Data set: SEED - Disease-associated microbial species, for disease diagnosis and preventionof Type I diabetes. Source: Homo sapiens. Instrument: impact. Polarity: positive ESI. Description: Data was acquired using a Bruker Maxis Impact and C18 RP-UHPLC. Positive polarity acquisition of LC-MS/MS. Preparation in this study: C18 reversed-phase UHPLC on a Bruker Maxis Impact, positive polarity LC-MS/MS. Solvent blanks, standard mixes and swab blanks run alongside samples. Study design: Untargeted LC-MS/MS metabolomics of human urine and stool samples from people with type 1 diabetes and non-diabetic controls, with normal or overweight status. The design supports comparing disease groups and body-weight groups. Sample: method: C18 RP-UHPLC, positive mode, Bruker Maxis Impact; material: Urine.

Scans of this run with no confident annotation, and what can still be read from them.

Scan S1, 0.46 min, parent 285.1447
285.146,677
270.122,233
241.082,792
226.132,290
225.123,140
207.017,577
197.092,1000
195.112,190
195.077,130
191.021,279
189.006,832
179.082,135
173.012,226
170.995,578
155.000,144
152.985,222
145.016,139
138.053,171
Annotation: Precursor loses C2H4O2 to 225.123. Likely Palythene, CC=CNC1=C(OC)C(=NCC(=O)O)CC(O)(CO)C1 (C13H20N2O5, [M+H]+). Likely class: Carboxylic acids and derivatives. (p = 0.79).
Structure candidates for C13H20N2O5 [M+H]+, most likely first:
Palythene, CC=CNC1=C(OC)C(=NCC(=O)O)CC(O)(CO)C1 (79%)
not listed (21%)

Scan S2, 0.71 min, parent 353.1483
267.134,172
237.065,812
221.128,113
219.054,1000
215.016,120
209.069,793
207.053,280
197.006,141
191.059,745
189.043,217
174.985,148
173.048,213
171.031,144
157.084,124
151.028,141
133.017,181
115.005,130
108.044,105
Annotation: Candidate ion formulas, none certain: C15H21N4O6+ (score 0.19, explains 96%).

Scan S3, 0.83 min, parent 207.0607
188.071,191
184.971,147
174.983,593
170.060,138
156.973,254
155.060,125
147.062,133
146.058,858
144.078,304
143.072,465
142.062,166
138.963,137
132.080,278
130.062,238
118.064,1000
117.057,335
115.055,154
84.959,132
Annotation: Likely calcium adduct ion: CaC6H17NO2S+. (p = 0.65)

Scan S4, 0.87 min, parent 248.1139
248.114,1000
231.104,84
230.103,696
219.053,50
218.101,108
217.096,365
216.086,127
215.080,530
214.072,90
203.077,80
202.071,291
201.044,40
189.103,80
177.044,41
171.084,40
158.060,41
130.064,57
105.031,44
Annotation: Precursor loses H2O to 230.103, C2H6O to 202.071. C11H14N5O2+; most likely C11H13N5O2 as [M+H]+. No structure assigned. (p = 0.73).
Structure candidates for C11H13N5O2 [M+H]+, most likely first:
CC(CO)c1cn2c3nc[nH]c3c(=O)n(C)c2n1 (in silico) (17%)
not listed (83%)

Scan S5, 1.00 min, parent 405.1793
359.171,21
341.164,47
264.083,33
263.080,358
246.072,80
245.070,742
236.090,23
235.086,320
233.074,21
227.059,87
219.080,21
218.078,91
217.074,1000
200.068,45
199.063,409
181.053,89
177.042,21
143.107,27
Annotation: Candidate ion formulas, none certain: C19H25N4O6+ (score 0.22, explains 98%).

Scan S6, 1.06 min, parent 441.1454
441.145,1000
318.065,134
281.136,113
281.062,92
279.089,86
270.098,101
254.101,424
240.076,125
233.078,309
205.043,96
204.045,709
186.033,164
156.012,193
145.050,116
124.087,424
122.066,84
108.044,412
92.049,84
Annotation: Precursor loses C6H10O5 to 279.089. Likely Cc1cc(C)nc(NS(=O)(=O)c2ccc(NC3OC(CO)C(O)C(O)C3O)cc2)n1 (C18H24N4O7S, [M+H]+). Likely class: Benzene and substituted derivatives. (p = 0.70).
Structure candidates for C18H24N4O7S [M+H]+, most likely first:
Cc1cc(C)nc(NS(=O)(=O)c2ccc(NC3OC(CO)C(O)C(O)C3O)cc2)n1 (70%)
not listed (30%)

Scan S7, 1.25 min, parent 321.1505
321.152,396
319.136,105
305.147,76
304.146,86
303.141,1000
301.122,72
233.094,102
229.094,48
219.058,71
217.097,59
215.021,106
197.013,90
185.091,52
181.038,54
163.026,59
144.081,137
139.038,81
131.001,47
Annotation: Precursor loses H2O to 303.141. Candidate ion formulas, none certain: C13H25N2O5S+ (score 0.11, explains 81%).

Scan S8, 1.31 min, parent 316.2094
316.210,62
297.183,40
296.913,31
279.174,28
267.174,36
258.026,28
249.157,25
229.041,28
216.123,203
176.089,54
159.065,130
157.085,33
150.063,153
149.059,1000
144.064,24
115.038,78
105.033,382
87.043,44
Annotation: Tentatively COC(=O)CCC(=O)OCCN1C(C)(C)CC(O)CC1(C)C or a related isomer (C16H29NO5, [M+H]+). (p = 0.52).
Structure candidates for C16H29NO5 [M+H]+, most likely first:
COC(=O)CCC(=O)OCCN1C(C)(C)CC(O)CC1(C)C (41%)
C=C(CC(=O)OC)OOCCN1C(C)(C)CC(O)CC1(C)C (7%)
COC(=O)CCC(=O)OCCN1C(C)(C)CCC(O)C1(C)C (5%)
not listed (47%)

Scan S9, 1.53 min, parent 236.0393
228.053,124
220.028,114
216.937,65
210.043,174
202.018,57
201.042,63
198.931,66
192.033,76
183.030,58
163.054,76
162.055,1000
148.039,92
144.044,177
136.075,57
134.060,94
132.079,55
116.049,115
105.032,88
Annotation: Candidate ion formulas, none certain: C11H10NO3S+ (score 0.63, explains 59%). If right, neutral C11H9NO3S, [M+H]+.

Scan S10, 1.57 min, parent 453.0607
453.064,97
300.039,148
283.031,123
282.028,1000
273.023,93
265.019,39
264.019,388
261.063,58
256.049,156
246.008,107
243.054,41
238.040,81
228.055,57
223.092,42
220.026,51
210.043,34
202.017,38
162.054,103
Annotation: Candidate ion formulas, none certain: C18H17N2O10S+ (score 0.24, explains 97%).

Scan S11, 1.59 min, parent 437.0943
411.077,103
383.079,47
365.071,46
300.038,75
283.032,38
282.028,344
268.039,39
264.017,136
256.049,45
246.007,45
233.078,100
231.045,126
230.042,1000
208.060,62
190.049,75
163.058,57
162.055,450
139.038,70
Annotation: Tentative composition C20H18N2NaO8+. (p = 0.87)

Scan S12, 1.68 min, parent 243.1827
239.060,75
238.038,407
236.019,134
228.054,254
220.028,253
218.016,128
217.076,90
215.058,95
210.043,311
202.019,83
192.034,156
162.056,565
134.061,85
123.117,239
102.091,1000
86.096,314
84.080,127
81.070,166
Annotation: Small ions: 86.096 C5H12N+, 84.080 C5H10N+.

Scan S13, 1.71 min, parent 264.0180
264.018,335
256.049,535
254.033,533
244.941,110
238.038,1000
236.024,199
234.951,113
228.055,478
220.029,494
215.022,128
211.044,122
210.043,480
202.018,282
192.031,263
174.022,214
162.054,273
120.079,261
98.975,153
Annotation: Precursor loses CO to 236.024, CO2 to 220.029.

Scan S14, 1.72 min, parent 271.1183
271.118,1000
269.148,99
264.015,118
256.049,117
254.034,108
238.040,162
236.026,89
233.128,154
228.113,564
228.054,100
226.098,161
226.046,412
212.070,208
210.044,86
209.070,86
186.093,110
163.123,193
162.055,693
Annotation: Precursor loses HNCO to 228.113, CH3NO to 226.098. The ion is C14H15N4O2+. This scan alone may not settle the call. (p = 0.90)

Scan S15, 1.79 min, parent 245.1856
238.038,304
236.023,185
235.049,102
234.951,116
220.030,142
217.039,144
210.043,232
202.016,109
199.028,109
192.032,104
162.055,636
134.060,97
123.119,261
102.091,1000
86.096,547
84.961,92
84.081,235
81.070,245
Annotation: C12H25N2O3+; most likely C12H24N2O3 as [M+H]+. No structure assigned. Likely class: Carboxylic acids and derivatives. This scan alone may not settle the call. (p = 0.82).
Structure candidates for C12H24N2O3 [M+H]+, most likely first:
Isoleucylisoleucine, CCC(C)C(N)C(=O)NC(C(=O)O)C(C)CC (9%)
H-Leu-Ile-OH, CCC(C)C(NC(=O)C(N)CC(C)C)C(=O)O (3%)
not listed (88%)

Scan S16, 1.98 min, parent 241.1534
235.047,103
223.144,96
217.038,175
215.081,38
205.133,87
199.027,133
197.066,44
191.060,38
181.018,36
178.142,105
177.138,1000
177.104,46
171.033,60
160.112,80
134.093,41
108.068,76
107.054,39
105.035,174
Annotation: Precursor loses CH2O2 + H2O to 177.138. Candidate ion formulas, none certain: C12H21N2O3+ (score 0.49, explains 50%).

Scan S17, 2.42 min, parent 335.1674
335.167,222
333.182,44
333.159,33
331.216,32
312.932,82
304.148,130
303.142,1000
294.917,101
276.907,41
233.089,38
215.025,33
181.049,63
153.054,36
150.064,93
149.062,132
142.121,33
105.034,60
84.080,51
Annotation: Precursor loses CH4O to 303.142. Small ions: 84.080 C5H10N+.

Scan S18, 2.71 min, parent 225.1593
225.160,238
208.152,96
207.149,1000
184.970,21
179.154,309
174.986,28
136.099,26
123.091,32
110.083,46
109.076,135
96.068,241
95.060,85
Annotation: Precursor loses H2O to 207.149, CH2O2 to 179.154. [M+H]+ of C12H20N2O2; best candidate, uncertain: 8-(1-methylimidazol-2-yl)octanoic acid, Cn1ccnc1CCCCCCCC(=O)O. Likely class: Fatty Acyls. (p = 0.50).
Structure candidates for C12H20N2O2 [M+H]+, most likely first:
8-(1-methylimidazol-2-yl)octanoic acid, Cn1ccnc1CCCCCCCC(=O)O (50%)
not listed (50%)

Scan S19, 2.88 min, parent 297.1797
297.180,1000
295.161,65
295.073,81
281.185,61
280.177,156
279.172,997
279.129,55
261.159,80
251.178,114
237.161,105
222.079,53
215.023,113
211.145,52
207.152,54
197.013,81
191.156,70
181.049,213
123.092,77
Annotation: Tentative composition C15H25N2O4+. This scan alone may not settle the call. (p = 0.66).
Structure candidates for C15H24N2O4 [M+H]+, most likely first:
CC1CCC2C(C)C(=O)N(N)C3OC4(C)CCC1C23OO4 (19%)
not listed (81%)

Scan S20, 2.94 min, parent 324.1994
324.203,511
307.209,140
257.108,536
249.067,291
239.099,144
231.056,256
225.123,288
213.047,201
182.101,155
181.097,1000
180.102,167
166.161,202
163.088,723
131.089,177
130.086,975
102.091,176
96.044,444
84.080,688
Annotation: Small ions: 166.161 C11H20N+, 84.080 C5H10N+.

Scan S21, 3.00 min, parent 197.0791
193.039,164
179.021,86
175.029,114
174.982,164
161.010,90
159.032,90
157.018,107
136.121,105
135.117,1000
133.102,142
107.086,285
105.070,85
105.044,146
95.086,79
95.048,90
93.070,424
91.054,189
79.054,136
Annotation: Tentative composition C10H13O4+. This scan alone may not settle the call. Some main peaks are unassigned, so the spectrum may be mixed.

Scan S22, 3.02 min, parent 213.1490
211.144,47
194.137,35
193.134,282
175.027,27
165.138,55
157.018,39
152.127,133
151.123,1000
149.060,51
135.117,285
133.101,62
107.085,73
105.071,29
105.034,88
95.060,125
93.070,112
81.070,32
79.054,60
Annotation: Tentative composition C12H21O3+. Some main peaks are unassigned, so the spectrum may be mixed.

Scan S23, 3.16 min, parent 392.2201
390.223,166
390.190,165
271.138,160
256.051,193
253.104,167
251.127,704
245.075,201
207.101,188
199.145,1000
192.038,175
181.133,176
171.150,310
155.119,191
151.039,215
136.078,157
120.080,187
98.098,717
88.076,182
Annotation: Small ions: 98.098 C6H12N+, 88.076 C4H10NO+.

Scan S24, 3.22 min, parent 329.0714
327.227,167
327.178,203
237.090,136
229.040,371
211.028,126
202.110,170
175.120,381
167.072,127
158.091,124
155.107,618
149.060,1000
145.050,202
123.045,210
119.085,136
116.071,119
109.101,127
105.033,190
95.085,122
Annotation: Small ions: 116.071 C5H10NO2+.

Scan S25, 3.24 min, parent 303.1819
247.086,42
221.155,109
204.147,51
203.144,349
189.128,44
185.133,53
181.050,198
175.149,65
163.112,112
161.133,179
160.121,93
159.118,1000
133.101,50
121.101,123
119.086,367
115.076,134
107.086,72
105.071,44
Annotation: Tentative composition C15H27O6+. (p = 0.75)
